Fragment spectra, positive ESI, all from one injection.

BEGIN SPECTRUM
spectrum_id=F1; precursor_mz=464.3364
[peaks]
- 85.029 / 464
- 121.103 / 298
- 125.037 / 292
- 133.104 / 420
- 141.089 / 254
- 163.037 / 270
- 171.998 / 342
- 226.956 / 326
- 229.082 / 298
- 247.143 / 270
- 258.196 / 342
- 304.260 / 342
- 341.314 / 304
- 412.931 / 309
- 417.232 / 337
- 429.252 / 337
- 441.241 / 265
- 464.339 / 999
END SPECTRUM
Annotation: Ion formula probably C27H46NO5+. Much of the strong signal is not assigned to this ion. It comes off at 5.0 min.

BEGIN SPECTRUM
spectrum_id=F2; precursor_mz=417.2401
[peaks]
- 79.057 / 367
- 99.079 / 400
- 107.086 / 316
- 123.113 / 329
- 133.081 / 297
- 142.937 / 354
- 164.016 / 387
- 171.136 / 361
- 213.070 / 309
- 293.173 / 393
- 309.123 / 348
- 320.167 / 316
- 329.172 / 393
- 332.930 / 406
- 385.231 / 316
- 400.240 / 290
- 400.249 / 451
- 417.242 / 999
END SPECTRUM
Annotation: Fragments with one fitting formula: 107.086 C8H11+. It comes off at 4.0 min.

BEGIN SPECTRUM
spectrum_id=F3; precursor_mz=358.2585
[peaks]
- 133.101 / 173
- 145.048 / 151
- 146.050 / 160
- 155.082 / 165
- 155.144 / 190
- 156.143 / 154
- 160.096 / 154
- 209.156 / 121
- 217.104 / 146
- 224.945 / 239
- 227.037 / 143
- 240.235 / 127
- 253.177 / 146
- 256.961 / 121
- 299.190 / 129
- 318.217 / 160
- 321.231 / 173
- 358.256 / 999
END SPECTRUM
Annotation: Fragments with one fitting formula: 155.144 C10H19O+, 133.101 C10H13+. It comes off at 4.6 min.

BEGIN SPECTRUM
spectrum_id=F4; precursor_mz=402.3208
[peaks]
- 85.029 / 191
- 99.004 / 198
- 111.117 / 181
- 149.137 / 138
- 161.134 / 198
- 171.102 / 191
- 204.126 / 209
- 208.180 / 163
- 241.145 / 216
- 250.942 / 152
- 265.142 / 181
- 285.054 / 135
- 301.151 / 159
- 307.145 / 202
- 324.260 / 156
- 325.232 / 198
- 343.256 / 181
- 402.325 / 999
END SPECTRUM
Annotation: Fragments with one fitting formula: 111.117 C8H15+, 85.029 C4H5O2+. It comes off at 5.4 min.

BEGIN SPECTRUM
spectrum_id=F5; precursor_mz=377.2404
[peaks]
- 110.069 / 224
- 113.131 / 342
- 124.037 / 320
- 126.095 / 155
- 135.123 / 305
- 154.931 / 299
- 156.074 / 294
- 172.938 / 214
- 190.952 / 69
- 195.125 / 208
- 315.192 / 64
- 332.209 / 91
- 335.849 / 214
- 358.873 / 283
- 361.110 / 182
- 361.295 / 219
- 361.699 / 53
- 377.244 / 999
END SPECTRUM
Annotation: Ion formula C19H34N2NaO4+; adduct and structure open. This ion alone may not settle the call. It comes off at 5.4 min.

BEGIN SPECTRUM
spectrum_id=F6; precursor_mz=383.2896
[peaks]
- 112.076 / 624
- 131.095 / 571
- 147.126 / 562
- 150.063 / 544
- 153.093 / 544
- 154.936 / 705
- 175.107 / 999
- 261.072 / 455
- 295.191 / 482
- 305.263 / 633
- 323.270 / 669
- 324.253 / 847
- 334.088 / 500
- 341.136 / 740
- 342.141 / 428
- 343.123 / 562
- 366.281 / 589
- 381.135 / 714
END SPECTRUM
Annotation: Precursor loses C2H4O2 to 323.270. It comes off at 5.6 min.

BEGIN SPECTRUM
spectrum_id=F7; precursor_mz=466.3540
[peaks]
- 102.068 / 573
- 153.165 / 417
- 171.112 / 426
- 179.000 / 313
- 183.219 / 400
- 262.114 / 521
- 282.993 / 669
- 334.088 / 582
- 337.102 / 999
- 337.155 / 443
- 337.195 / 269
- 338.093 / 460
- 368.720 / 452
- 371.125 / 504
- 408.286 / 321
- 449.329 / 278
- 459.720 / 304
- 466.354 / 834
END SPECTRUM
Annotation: Precursor loses NH3 to 449.329. Fragments with one fitting formula: 153.165 C11H21+. It comes off at 5.6 min.

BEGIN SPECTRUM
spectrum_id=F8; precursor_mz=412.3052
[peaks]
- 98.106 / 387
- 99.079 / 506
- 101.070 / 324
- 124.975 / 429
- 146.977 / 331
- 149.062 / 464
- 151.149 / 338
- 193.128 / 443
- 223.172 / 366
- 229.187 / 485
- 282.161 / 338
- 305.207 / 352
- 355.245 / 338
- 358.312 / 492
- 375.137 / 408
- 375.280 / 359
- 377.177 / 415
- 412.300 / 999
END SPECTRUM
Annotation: Fragments with one fitting formula: 151.149 C11H19+, 101.070 C4H9N2O+. It comes off at 5.6 min.

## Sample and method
Organism or sample type: Homo sapiens
Acquired on: maXis
Study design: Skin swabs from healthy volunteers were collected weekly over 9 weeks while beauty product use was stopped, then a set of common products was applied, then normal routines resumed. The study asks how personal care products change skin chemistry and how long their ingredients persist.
Material: skin swab, Armpit
Clinical group: healthy
Method: C18 positive ESI, maXis Q-TOF
Time: week 1.5
Treatment: no beauty products
Study: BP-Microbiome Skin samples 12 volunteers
